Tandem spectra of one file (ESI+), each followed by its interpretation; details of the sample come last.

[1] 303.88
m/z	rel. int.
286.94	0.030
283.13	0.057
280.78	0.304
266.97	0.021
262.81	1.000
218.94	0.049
Likely inorganic or metal-containing ion. It comes off at 7.2 min. CE 35.

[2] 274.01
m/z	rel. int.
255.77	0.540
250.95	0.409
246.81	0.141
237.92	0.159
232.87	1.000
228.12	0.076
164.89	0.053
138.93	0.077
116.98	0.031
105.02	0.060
Likely inorganic or metal-containing ion. It comes off at 7.2 min. CE 35.

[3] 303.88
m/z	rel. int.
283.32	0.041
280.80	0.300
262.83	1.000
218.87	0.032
Likely inorganic or metal-containing ion. It comes off at 9.0 min. CE 35.

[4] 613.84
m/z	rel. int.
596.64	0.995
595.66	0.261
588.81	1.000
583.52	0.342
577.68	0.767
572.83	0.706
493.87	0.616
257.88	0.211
Likely inorganic or metal-containing ion. It comes off at 8.3 min. CE 35.

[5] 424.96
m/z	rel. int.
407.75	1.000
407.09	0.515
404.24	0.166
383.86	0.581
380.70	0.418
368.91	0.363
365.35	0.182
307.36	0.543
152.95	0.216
Likely inorganic or metal-containing ion. The spectrum may be mixed. It comes off at 8.6 min. CE 35.

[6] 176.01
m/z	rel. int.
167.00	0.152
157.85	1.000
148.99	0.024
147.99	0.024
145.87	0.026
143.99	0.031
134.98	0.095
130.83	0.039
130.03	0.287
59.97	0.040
Likely inorganic or metal-containing ion. It comes off at 5.5 min. CE 35.

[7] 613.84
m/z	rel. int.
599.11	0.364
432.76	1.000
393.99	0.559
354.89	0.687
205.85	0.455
Likely inorganic or metal-containing ion. It comes off at 7.7 min. CE 35.

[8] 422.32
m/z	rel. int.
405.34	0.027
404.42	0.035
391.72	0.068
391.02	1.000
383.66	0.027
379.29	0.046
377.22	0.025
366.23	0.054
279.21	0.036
Tentative composition C27H40N3O+. It comes off at 7.5 min. CE 35.

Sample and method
Listed for the study as a whole: food metagenome, blank sample
MS platform: LTQ-FT (Thermo Fisher Scientific)
Sample: food: Tofu; organism: food metagenome
Project: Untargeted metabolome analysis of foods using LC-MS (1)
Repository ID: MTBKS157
